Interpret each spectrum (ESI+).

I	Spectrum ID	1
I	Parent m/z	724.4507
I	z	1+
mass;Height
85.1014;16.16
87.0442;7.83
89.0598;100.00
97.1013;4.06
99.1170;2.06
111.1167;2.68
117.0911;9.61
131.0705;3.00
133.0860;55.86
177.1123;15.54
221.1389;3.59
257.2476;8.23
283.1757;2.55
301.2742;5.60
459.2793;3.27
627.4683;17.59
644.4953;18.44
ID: [M+NH4]+ of C32H66O14S; a weak lead is CCCCCCCCCCCCOCCOCCOCCOCCOCCOCCOCCOCCOCCOCCOS(=O)(=O)O or something close to it. Likely class: Organic sulfuric acids and derivatives. RT 10.2 min.
Assigned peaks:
85.1014 = C6H13+
87.0442 = C4H7O2+
89.0598 = C4H9O2+
97.1013 = C7H13+
117.0911 = C6H13O2+
133.0860 = C6H13O3+
177.1123 = C8H17O4+
257.2476 = C16H33O2+
301.2742 = C18H37O3+
627.4683 = C32H67O11+ loss of H3NO3S
Ranked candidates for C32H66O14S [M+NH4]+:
CCCCCCCCCCCCOCCOCCOCCOCCOCCOCCOCCOCCOCCOCCOS(=O)(=O)O: 0.66
other: 0.34

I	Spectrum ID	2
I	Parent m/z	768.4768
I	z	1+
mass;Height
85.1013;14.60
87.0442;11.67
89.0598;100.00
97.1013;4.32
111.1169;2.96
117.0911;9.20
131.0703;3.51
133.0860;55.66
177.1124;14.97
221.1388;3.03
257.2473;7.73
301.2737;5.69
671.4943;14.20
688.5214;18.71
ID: Ion C34H74NO15S+, likely [M+NH4]+ of C34H70O15S; structure open. RT 10.2 min.
Assigned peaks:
85.1013 = C6H13+
87.0442 = C4H7O2+
89.0598 = C4H9O2+
97.1013 = C7H13+
117.0911 = C6H13O2+
133.0860 = C6H13O3+
177.1124 = C8H17O4+
257.2473 = C16H33O2+
301.2737 = C18H37O3+
671.4943 = C34H71O12+ loss of H3NO3S
Ranked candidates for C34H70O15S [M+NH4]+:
CCCCCCCCCCCCOCCOCCOCCOCCOCCOCCOCCOCCOCCOCCOCCOS(=O)(=O)O: 0.47
other: 0.53

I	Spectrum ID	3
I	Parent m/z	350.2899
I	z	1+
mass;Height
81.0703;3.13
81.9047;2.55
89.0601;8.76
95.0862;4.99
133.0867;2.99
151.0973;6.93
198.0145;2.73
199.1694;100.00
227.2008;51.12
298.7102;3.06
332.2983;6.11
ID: Best ion formula, uncertain: C18H40NO5+. This ion alone may not settle the call. Much of the strong signal is not assigned to this ion. RT 10.1 min.

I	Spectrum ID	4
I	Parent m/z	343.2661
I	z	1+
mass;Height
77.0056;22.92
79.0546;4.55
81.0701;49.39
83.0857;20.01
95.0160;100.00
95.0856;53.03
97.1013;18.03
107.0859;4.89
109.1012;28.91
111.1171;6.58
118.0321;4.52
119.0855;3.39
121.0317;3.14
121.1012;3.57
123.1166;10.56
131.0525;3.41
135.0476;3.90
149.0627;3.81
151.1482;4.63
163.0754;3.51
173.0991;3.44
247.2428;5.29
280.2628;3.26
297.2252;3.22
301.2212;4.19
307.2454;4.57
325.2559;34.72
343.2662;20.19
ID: Ion C20H39O2S+, likely [M+H]+ of C20H38O2S; structure open. RT 10.0 min.
Assigned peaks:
77.0056 = C2H5OS+
79.0546 = C6H7+
81.0701 = C6H9+
83.0857 = C6H11+
95.0160 = C2H7O2S+
95.0856 = C7H11+
97.1013 = C7H13+
107.0859 = C8H11+
109.1012 = C8H13+
111.1171 = C8H15+
123.1166 = C9H15+
151.1482 = C11H19+ loss of C9H20O2S
247.2428 = C18H31+ loss of C2H8O2S
307.2454 = C20H35S+ loss of 2 H2O
325.2559 = C20H37OS+ loss of H2O
343.2662 = precursor
Ranked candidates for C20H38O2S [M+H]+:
CCCCCC=CCC=CCCCCCCCCS(=O)CCO (in silico): 0.18
other: 0.82

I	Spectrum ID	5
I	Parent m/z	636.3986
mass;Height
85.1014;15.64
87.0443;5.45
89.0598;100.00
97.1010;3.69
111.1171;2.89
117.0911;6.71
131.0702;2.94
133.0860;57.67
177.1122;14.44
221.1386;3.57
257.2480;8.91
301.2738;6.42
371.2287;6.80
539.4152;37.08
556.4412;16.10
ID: [M+NH4]+ of C28H58O12S; probably CCCCCCCCCCCCOCCOCCOCCOCCOCCOCCOCCOCCOS(=O)(=O)O or a near isomer. Likely class: Organic sulfuric acids and derivatives. RT 10.1 min.
Assigned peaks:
85.1014 = C6H13+
87.0443 = C4H7O2+
89.0598 = C4H9O2+
117.0911 = C6H13O2+
133.0860 = C6H13O3+
177.1122 = C8H17O4+
257.2480 = C16H33O2+
301.2738 = C18H37O3+
371.2287 = C16H35O9+
539.4152 = C28H59O9+ loss of H3NO3S
Ranked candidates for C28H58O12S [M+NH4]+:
CCCCCCCCCCCCOCCOCCOCCOCCOCCOCCOCCOCCOS(=O)(=O)O: 0.72
other: 0.28

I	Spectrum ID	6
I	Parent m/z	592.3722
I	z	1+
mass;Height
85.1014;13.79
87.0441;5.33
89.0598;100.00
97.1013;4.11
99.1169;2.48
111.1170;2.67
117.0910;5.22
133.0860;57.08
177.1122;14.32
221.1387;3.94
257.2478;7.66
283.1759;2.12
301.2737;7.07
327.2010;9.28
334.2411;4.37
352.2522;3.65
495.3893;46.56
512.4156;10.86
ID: [M+NH4]+ of C26H54O11S; a weak lead is CCCCCCCCCCCCOCCOCCOCCOCCOCCOCCOCCOS(=O)(=O)O or something close to it. Likely class: Organic sulfuric acids and derivatives. RT 10.1 min.
Assigned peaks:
85.1014 = C6H13+
87.0441 = C4H7O2+
89.0598 = C4H9O2+
97.1013 = C7H13+
117.0910 = C6H13O2+
133.0860 = C6H13O3+
177.1122 = C8H17O4+
257.2478 = C16H33O2+
301.2737 = C18H37O3+
327.2010 = C14H31O8+
495.3893 = C26H55O8+ loss of H3NO3S
Ranked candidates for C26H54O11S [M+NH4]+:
CCCCCCCCCCCCOCCOCCOCCOCCOCCOCCOCCOS(=O)(=O)O: 0.57
other: 0.43

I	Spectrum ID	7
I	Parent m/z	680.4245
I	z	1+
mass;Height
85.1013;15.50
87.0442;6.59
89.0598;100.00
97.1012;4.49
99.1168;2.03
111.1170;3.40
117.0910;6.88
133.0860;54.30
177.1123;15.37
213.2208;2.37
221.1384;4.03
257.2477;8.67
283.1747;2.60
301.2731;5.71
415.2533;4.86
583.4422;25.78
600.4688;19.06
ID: [M+NH4]+ of C30H62O13S; a weak lead is CCCCCCCCCCCCOCCOCCOCCOCCOCCOCCOCCOCCOCCOS(=O)(=O)O or something close to it. Likely class: Organic sulfuric acids and derivatives. RT 10.2 min.
Assigned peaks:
85.1013 = C6H13+
87.0442 = C4H7O2+
89.0598 = C4H9O2+
97.1012 = C7H13+
117.0910 = C6H13O2+
133.0860 = C6H13O3+
177.1123 = C8H17O4+
221.1384 = C10H21O5+
257.2477 = C16H33O2+
301.2731 = C18H37O3+
415.2533 = C18H39O10+
583.4422 = C30H63O10+ loss of H3NO3S
Ranked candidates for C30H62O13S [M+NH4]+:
CCCCCCCCCCCCOCCOCCOCCOCCOCCOCCOCCOCCOCCOS(=O)(=O)O: 0.54
other: 0.46

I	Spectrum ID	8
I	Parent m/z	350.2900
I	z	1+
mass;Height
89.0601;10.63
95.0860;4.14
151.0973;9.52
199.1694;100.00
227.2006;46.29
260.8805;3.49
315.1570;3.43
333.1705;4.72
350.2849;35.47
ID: Best ion formula, uncertain: C18H40NO5+. This ion alone may not settle the call. Much of the strong signal is not assigned to this ion. RT 10.0 min.

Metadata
Mass spectrometer: Q Exactive
This injection: a blank or control run
Study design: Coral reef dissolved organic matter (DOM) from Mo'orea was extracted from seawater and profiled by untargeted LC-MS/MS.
Method: Q Exactive LC-MS/MS, PPL extract
Data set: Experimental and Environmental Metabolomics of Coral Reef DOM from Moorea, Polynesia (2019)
